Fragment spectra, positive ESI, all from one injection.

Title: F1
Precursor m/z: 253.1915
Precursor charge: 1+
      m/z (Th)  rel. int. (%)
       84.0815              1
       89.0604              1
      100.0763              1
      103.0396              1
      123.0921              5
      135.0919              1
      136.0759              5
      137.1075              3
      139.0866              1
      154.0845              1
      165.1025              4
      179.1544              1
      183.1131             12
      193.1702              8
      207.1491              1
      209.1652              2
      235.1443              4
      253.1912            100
Ion formula probably C14H25N2O2+. (p = 0.74). Elutes at 140 s.
Peaks: m/z 84.0815 C5H10N+ | m/z 100.0763 C5H10NO+ | m/z 123.0921 C7H11N2+ | m/z 135.0919 C8H11N2+ | m/z 136.0759 C8H10NO+ | m/z 137.1075 C8H13N2+ | m/z 139.0866 C7H11N2O+ | m/z 165.1025 C9H13N2O+ (loss of C5H12O) | m/z 179.1544 C11H19N2+ (loss of C3H6O2) | m/z 183.1131 C9H15N2O2+ (loss of C5H10) | m/z 193.1702 C12H21N2+ (loss of C2H4O2) | m/z 207.1491 C12H19N2O+ (loss of C2H6O) | m/z 209.1652 C12H21N2O+ (loss of C2H4O) | m/z 253.1912 C14H25N2O2+ precursor

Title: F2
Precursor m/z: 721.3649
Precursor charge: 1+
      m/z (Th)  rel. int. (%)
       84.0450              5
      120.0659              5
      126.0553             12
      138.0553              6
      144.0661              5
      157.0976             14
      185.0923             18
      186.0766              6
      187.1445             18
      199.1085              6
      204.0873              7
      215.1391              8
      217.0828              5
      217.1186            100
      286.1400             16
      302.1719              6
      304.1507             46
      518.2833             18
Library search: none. Formula: undetermined. Small ions: 157.0976 C7H13N2O2+, 138.0553 C7H8NO2+, 126.0553 C6H8NO2+. Elutes at 146 s.

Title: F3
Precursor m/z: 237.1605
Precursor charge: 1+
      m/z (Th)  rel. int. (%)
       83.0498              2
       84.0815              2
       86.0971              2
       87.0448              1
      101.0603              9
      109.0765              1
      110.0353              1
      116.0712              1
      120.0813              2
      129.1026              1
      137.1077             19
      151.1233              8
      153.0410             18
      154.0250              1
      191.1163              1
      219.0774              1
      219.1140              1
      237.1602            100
Ion formula probably C13H21N2O2+. This spectrum alone may not be enough to confirm it. (p = 0.80). Elutes at 150 s.
Peaks: m/z 83.0498 C5H7O+ | m/z 84.0815 C5H10N+ | m/z 86.0971 C5H12N+ | m/z 87.0448 C4H7O2+ | m/z 101.0603 C5H9O2+ | m/z 120.0813 C8H10N+ | m/z 137.1077 C8H13N2+ | m/z 151.1233 C9H15N2+ (loss of C4H6O2) | m/z 237.1602 C13H21N2O2+ precursor

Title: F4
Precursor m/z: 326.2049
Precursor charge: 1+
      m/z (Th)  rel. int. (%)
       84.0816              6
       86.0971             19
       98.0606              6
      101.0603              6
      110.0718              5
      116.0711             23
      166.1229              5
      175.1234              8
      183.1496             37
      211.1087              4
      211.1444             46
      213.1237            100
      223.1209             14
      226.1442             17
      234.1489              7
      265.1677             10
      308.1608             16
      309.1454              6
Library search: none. Ranked ion formulas (unconfirmed): C14H29N3NaO4+, score 0.15. Small ions: 116.0711 C5H10NO2+, 101.0603 C5H9O2+, 98.0606 C5H8NO+, 86.0971 C5H12N+, 84.0816 C5H10N+. Commonly read as 86.0971 (leucine or isoleucine immonium), though other structures fit. Elutes at 150 s.

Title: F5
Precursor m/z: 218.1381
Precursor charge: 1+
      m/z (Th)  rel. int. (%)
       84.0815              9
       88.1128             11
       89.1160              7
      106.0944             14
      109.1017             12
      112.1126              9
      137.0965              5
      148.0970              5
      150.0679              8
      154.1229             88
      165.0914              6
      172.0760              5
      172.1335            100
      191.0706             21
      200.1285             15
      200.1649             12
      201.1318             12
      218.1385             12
Ion formula probably C10H20NO4+. (p = 0.89). Elutes at 153 s.
Peaks: m/z 84.0815 C5H10N+ | m/z 88.1128 C5H14N+ | m/z 109.1017 C8H13+ | m/z 112.1126 C7H14N+ | m/z 137.0965 C9H13O+ (loss of CH7NO3) | m/z 148.0970 C6H14NO3+ (loss of C4H6O) | m/z 154.1229 C9H16NO+ (loss of CH2O2 + H2O) | m/z 165.0914 C10H13O2+ (loss of 2 H2O + NH3) | m/z 172.1335 C9H18NO2+ (loss of CH2O2) | m/z 200.1285 C10H18NO3+ (loss of H2O) | m/z 218.1385 C10H20NO4+ precursor

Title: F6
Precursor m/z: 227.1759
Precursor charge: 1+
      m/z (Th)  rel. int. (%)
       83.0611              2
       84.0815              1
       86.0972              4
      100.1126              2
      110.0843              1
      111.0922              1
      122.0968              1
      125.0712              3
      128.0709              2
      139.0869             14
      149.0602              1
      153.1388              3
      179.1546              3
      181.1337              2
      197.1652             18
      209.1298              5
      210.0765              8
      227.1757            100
Ion formula probably C12H23N2O2+. (p = 0.53). Elutes at 155 s.
Peaks: m/z 83.0611 C4H7N2+ | m/z 84.0815 C5H10N+ | m/z 86.0972 C5H12N+ | m/z 100.1126 C6H14N+ | m/z 111.0922 C6H11N2+ | m/z 122.0968 C8H12N+ | m/z 125.0712 C6H9N2O+ | m/z 128.0709 C6H10NO2+ (loss of C6H13N) | m/z 139.0869 C7H11N2O+ (loss of C5H12O) | m/z 153.1388 C9H17N2+ (loss of C3H6O2) | m/z 179.1546 C11H19N2+ (loss of CH4O2) | m/z 181.1337 C10H17N2O+ (loss of C2H6O) | m/z 197.1652 C11H21N2O+ (loss of CH2O) | m/z 227.1757 C12H23N2O2+ precursor

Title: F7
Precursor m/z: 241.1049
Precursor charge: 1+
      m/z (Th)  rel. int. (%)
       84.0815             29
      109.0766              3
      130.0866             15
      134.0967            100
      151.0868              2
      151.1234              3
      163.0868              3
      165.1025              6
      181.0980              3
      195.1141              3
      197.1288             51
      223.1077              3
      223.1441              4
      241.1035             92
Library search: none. Formula: undetermined. Small ions: 134.0967 C9H12N+, 130.0866 C6H12NO2+, 84.0815 C5H10N+. Commonly read as 84.0815 (lysine or pipecolate immonium), though other structures fit. Elutes at 160 s.

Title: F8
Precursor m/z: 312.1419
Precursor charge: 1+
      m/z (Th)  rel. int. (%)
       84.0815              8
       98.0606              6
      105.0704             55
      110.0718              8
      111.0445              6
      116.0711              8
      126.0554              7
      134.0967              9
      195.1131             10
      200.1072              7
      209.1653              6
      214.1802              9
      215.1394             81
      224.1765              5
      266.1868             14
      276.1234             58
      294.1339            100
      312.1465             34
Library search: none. Formula: undetermined. Small ions: 134.0967 C9H12N+, 126.0554 C6H8NO2+, 116.0711 C5H10NO2+, 111.0445 C6H7O2+, 105.0704 C8H9+, 98.0606 C5H8NO+, 84.0815 C5H10N+. Elutes at 168 s.

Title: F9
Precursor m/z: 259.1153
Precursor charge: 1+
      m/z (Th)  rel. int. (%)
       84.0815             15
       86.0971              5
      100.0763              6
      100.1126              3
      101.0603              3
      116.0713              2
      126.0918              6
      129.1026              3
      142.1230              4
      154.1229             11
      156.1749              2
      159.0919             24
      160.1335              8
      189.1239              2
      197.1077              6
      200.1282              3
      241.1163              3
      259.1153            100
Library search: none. Formula: undetermined. Small ions: 159.0919 C10H11N2+, 129.1026 C6H13N2O+, 126.0918 C7H12NO+, 116.0713 C5H10NO2+, 101.0603 C5H9O2+, 100.1126 C6H14N+, 100.0763 C5H10NO+, 86.0971 C5H12N+, 84.0815 C5H10N+. Commonly read as 159.0919 (tryptophan immonium), 86.0971 (leucine or isoleucine immonium), 84.0815 (lysine or pipecolate immonium), though other structures fit. Elutes at 168 s.

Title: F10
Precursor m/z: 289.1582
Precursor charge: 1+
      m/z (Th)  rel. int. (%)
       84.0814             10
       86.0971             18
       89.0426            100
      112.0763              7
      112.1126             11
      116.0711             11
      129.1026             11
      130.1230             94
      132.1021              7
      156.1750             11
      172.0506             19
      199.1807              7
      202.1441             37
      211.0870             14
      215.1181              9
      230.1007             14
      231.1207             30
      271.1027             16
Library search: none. Ranked ion formulas (unconfirmed): C13H25N2O3S+, score 0.30. Small ions: 156.1750 C10H22N+, 130.1230 C7H16NO+, 129.1026 C6H13N2O+, 116.0711 C5H10NO2+, 112.1126 C7H14N+, 112.0763 C6H10NO+, 86.0971 C5H12N+, 84.0814 C5H10N+. Commonly read as 86.0971 (leucine or isoleucine immonium), though other structures fit. Elutes at 175 s.

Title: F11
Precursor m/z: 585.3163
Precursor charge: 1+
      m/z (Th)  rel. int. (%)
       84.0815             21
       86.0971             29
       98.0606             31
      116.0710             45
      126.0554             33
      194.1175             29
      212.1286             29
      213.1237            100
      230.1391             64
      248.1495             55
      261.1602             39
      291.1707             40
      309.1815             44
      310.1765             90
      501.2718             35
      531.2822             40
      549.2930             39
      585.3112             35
C27H45N4O10+; most likely C27H44N4O10 as [M+H]+. No structure assigned. (p = 0.86). Elutes at 177 s.
Peaks: m/z 84.0815 C5H10N+ | m/z 86.0971 C5H12N+ | m/z 98.0606 C5H8NO+ | m/z 116.0710 C5H10NO2+ | m/z 126.0554 C6H8NO2+ | m/z 194.1175 C11H16NO2+ | m/z 212.1286 C11H18NO3+ | m/z 213.1237 C10H17N2O3+ | m/z 230.1391 C11H20NO4+ | m/z 248.1495 C11H22NO5+ | m/z 261.1602 C15H21N2O2+ | m/z 291.1707 C16H23N2O3+ | m/z 309.1815 C16H25N2O4+ | m/z 310.1765 C15H24N3O4+ | m/z 531.2822 C27H39N4O7+ (loss of 3 H2O) | m/z 549.2930 C27H41N4O8+ (loss of 2 H2O) | m/z 585.3112 C27H45N4O10+ precursor
Candidates for C27H44N4O10 [M+H]+, with the chance of each: CC(C)CC(NCC(=O)C(O)C(O)C(O)CO)C(=O)N1CCCC1C(=O)N1CCCC1C(=O)N1CCCC1C(=O)O (in silico): 11% | CCC(C)C(NCC(=O)C(O)C(O)C(O)CO)C(=O)N1CCCC1C(=O)N1CCCC1C(=O)N1CCCC1C(=O)O (in silico): 3% | none of these: 86%

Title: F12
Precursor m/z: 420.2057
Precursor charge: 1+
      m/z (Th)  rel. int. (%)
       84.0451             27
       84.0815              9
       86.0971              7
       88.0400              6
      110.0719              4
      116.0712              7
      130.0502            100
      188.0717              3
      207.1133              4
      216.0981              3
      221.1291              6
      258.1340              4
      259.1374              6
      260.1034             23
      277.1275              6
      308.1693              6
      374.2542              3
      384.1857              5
C19H34NO7S+; most likely C19H33NO7S as [M+H]+. No structure assigned. Likely class: Carboxylic acids and derivatives. (p = 0.77). Elutes at 178 s.
Peaks: m/z 84.0451 C4H6NO+ | m/z 84.0815 C5H10N+ | m/z 86.0971 C5H12N+ | m/z 88.0400 C3H6NO2+ | m/z 116.0712 C5H10NO2+ | m/z 130.0502 C5H8NO3+ | m/z 259.1374 C13H23O3S+ | m/z 308.1693 C17H26NO2S+ | m/z 384.1857 C19H30NO5S+ (loss of 2 H2O)

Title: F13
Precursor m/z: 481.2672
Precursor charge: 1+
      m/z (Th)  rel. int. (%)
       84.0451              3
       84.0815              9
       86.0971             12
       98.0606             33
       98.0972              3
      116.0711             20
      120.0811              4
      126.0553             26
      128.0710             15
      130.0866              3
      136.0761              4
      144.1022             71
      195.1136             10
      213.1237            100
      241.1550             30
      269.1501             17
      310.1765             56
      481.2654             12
C23H37N4O7+; most likely C23H36N4O7 as [M+H]+. No structure assigned. (p = 0.82). Elutes at 179 s.
Peaks: m/z 84.0815 C5H10N+ | m/z 86.0971 C5H12N+ | m/z 98.0606 C5H8NO+ | m/z 116.0711 C5H10NO2+ | m/z 120.0811 C8H10N+ | m/z 126.0553 C6H8NO2+ | m/z 128.0710 C6H10NO2+ | m/z 144.1022 C7H14NO2+ | m/z 195.1136 C10H15N2O2+ | m/z 213.1237 C10H17N2O3+ | m/z 241.1550 C12H21N2O3+ | m/z 269.1501 C13H21N2O4+ | m/z 310.1765 C15H24N3O4+ | m/z 481.2654 C23H37N4O7+ precursor

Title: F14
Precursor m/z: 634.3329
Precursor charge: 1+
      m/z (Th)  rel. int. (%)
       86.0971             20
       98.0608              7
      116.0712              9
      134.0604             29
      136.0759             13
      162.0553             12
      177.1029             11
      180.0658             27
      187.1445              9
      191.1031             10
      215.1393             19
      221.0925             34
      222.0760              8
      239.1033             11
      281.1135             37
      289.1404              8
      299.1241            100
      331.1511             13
Ion formula probably C27H48N5O12+. (p = 0.50). Elutes at 179 s.
Peaks: m/z 86.0971 C5H12N+ | m/z 98.0608 C5H8NO+ | m/z 116.0712 C5H10NO2+ | m/z 134.0604 C8H8NO+ | m/z 136.0759 C8H10NO+ | m/z 162.0553 C9H8NO2+ | m/z 177.1029 C10H13N2O+ | m/z 180.0658 C9H10NO3+ | m/z 187.1445 C9H19N2O2+ | m/z 191.1031 C7H15N2O4+ | m/z 215.1393 C10H19N2O3+ | m/z 221.0925 C11H13N2O3+ | m/z 222.0760 C11H12NO4+ | m/z 239.1033 C11H15N2O4+ | m/z 281.1135 C13H17N2O5+ | m/z 289.1404 C12H21N2O6+ | m/z 299.1241 C13H19N2O6+ | m/z 331.1511 C14H23N2O7+

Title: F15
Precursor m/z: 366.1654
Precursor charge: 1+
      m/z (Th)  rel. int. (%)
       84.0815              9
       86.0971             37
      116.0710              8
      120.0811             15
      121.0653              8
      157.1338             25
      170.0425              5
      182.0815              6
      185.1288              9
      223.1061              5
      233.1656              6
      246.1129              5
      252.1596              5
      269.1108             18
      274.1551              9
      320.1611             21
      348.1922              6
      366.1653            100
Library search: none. Ranked ion formulas (unconfirmed): C17H24N3O6+, score 0.46. Losses from the precursor: CH2O2 to 320.1611. Small ions: 121.0653 C8H9O+, 120.0811 C8H10N+, 116.0710 C5H10NO2+, 86.0971 C5H12N+, 84.0815 C5H10N+. Commonly read as 120.0811 (phenylalanine immonium), 86.0971 (leucine or isoleucine immonium), 84.0815 (lysine or pipecolate immonium), though other structures fit. Elutes at 184 s.

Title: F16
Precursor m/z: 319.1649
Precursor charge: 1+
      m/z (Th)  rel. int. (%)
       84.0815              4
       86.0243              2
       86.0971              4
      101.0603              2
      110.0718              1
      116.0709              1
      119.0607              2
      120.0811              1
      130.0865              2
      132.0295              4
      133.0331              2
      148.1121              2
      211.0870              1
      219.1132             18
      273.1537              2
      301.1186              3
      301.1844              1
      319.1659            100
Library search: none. Ranked ion formulas (unconfirmed): C17H23N2O4+, score 0.81. If right, neutral C17H22N2O4, [M+H]+. Under C17H23N2O4+: fragments: 219.1132 C12H15N2O2+, 148.1121 C10H14N+, 132.0295 C4H6NO4+, 130.0865 C6H12NO2+, 120.0811 C8H10N+, 119.0607 C7H7N2+, 116.0709 C5H10NO2+, 101.0603 C5H9O2+, 86.0971 C5H12N+, 86.0243 C3H4NO2+, 84.0815 C5H10N+. Elutes at 190 s.

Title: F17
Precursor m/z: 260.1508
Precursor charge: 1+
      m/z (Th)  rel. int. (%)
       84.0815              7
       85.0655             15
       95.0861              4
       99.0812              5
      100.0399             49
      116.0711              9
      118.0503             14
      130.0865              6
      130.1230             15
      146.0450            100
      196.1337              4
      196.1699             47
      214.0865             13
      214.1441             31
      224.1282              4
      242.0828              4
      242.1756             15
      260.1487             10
C12H22NO5+; most likely C12H21NO5 as [M+H]+. No structure assigned. Likely class: Carboxylic acids and derivatives. (p = 0.90). Elutes at 194 s.
Peaks: m/z 84.0815 C5H10N+ | m/z 85.0655 C5H9O+ | m/z 95.0861 C7H11+ | m/z 99.0812 C6H11O+ | m/z 100.0399 C4H6NO2+ | m/z 116.0711 C5H10NO2+ | m/z 118.0503 C4H8NO3+ | m/z 130.0865 C6H12NO2+ | m/z 130.1230 C7H16NO+ | m/z 146.0450 C5H8NO4+ | m/z 196.1337 C11H18NO2+ (loss of CH2O2 + H2O) | m/z 214.1441 C11H20NO3+ (loss of CH2O2) | m/z 224.1282 C12H18NO3+ (loss of 2 H2O) | m/z 260.1487 C12H22NO5+ precursor
Candidates for C12H21NO5 [M+H]+, with the chance of each: CCCCCC(=O)CC(NC(C)C(=O)O)C(=O)O (in silico): 20% | none of these: 80%

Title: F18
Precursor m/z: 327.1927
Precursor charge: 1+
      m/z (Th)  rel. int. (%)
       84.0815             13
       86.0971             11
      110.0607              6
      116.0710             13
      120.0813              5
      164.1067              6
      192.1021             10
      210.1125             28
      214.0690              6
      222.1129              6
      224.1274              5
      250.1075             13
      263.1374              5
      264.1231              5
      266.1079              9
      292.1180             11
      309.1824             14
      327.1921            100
Ion formula probably C16H27N2O5+. (p = 0.53). Elutes at 194 s.
Peaks: m/z 84.0815 C5H10N+ | m/z 86.0971 C5H12N+ | m/z 110.0607 C6H8NO+ | m/z 116.0710 C5H10NO2+ | m/z 120.0813 C8H10N+ | m/z 164.1067 C10H14NO+ | m/z 192.1021 C11H14NO2+ | m/z 210.1125 C11H16NO3+ | m/z 222.1129 C12H16NO3+ | m/z 250.1075 C13H16NO4+ (loss of C3H11NO) | m/z 264.1231 C14H18NO4+ (loss of C2H9NO) | m/z 309.1824 C16H25N2O4+ (loss of H2O) | m/z 327.1921 C16H27N2O5+ precursor

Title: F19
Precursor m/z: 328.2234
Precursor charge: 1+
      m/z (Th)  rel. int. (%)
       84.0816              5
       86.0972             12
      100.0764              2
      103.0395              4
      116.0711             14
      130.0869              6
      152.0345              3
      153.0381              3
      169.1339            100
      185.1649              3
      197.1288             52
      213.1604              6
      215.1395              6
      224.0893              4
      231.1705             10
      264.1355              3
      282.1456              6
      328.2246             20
C16H30N3O4+; most likely C16H29N3O4 as [M+H]+. No structure assigned. (p = 0.86). Elutes at 199 s.
Peaks: m/z 84.0816 C5H10N+ | m/z 86.0972 C5H12N+ | m/z 116.0711 C5H10NO2+ | m/z 130.0869 C6H12NO2+ | m/z 169.1339 C9H17N2O+ | m/z 197.1288 C10H17N2O2+ | m/z 213.1604 C11H21N2O2+ | m/z 215.1395 C10H19N2O3+ | m/z 231.1705 C11H23N2O3+ (loss of C5H7NO) | m/z 328.2246 C16H30N3O4+ precursor

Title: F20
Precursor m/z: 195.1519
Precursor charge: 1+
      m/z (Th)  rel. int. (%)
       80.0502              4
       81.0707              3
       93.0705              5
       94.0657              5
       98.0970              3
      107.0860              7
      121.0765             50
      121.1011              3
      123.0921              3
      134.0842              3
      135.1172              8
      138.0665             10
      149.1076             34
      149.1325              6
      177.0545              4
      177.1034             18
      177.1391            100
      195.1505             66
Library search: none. Formula: undetermined. Elutes at 206 s.

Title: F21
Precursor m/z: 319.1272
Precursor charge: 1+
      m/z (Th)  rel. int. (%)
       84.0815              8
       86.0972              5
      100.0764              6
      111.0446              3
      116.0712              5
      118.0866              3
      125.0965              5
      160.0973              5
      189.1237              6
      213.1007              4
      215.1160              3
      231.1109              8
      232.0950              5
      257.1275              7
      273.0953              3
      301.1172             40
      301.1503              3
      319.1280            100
Ion formula probably C14H20N2NaO5+. (p = 0.57). Elutes at 208 s.
Peaks: m/z 84.0815 C5H10N+ | m/z 86.0972 C5H12N+ | m/z 100.0764 C5H10NO+ | m/z 111.0446 C6H7O2+ | m/z 116.0712 C5H10NO2+ | m/z 118.0866 C5H12NO2+ | m/z 125.0965 C8H13O+ | m/z 160.0973 C7H14NO3+ | m/z 189.1237 C8H17N2O3+ | m/z 213.1007 C11H14N2NaO+ | m/z 215.1160 C11H16N2NaO+ | m/z 231.1109 C11H16N2NaO2+ (loss of C3H4O3) | m/z 232.0950 C11H15NNaO3+ (loss of C3H5NO2) | m/z 257.1275 C13H18N2NaO2+ (loss of CH2O3) | m/z 301.1172 C14H18N2NaO4+ (loss of H2O) | m/z 319.1280 C14H20N2NaO5+ precursor

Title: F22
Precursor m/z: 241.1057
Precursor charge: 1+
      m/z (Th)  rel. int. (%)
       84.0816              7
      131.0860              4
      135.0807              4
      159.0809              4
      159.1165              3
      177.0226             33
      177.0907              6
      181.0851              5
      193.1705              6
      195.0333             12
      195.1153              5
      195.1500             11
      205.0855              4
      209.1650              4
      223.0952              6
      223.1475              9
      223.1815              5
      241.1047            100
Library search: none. Formula: undetermined. Losses from the precursor: H2O to 223.0952, 2 H2O to 205.0855, C2H4O2 to 181.0851, CH2O2 + H2O to 177.0907. Small ions: 135.0807 C9H11O+, 131.0860 C10H11+, 84.0816 C5H10N+. Commonly read as 84.0816 (lysine or pipecolate immonium), though other structures fit. Elutes at 208 s.

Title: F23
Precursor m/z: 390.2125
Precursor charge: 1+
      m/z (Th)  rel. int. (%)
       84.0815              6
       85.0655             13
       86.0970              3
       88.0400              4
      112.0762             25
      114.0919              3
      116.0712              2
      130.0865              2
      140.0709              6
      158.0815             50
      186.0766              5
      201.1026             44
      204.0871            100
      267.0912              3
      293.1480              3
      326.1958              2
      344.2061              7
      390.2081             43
C18H32NO8+; most likely C18H31NO8 as [M+H]+. No structure assigned. (p = 0.84). Elutes at 216 s.
Peaks: m/z 84.0815 C5H10N+ | m/z 85.0655 C5H9O+ | m/z 112.0762 C6H10NO+ | m/z 140.0709 C7H10NO2+ | m/z 158.0815 C7H12NO3+ | m/z 186.0766 C8H12NO4+ | m/z 204.0871 C8H14NO5+ | m/z 344.2061 C17H30NO6+ (loss of CH2O2)

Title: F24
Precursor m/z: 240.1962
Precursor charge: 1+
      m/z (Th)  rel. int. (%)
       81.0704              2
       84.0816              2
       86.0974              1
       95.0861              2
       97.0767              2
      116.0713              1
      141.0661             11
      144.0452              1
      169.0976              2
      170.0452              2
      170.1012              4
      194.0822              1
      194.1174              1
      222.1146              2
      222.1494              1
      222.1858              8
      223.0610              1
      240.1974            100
Ion formula probably C14H26NO2+. Elutes at 219 s.

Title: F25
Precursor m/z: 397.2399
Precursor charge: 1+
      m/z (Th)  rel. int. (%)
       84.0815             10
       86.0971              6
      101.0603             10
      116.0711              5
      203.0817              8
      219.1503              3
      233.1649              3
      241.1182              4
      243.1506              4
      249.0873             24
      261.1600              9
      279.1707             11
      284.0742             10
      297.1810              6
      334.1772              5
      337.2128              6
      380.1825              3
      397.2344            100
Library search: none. Formula: undetermined. Small ions: 116.0711 C5H10NO2+, 101.0603 C5H9O2+, 86.0971 C5H12N+, 84.0815 C5H10N+. Commonly read as 86.0971 (leucine or isoleucine immonium), 84.0815 (lysine or pipecolate immonium), though other structures fit. Elutes at 225 s.

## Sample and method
Organism: Mus musculus
Acquired on: Q Exactive
Preparation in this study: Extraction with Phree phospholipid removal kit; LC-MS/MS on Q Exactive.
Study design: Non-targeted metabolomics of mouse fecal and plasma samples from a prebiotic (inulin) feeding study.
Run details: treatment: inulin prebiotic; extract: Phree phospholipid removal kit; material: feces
Project: Plasma and Fecal Samples
